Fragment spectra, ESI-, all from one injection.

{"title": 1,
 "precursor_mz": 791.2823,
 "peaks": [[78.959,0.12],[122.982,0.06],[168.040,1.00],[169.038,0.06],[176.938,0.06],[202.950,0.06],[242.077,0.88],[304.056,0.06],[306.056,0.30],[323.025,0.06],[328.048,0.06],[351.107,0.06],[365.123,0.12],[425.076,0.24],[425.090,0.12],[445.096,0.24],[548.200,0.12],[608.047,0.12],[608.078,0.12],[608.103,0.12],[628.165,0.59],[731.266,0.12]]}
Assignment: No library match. No formula scored well. Precursor loses C2H4O2 to 731.266. Low-mass fragments fit 168.040 C6H6N3O3-. Elutes at 8.2 min.

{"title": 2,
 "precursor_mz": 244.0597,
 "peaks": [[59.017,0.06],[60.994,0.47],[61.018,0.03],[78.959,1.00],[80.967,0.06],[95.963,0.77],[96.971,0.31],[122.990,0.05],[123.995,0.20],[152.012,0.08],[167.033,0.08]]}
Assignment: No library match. Ranked ion formulas (unconfirmed): C6H15NO7P- 0.45. Elutes at 8.3 min.

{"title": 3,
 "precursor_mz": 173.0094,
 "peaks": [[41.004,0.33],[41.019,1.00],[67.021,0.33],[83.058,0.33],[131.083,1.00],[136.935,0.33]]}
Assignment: Ion formula C6H5O6-; adduct and structure open. A better scan would help confirm this. Much of the strong signal is not assigned to this ion. Elutes at 8.3 min.

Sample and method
Sample origin: Homo sapiens
Mass spectrometer: ABI Sciex 6600 TripleTOF
This injection: genotype: wild type; material: Cultured cells; strain: PLC/PRF/5 (PLC) hepatocellular carcinoma cell line; chromatography: HILIC; ACQUITY UPLC BEH Amide (100 x 2.1mm,1.7um)
Title: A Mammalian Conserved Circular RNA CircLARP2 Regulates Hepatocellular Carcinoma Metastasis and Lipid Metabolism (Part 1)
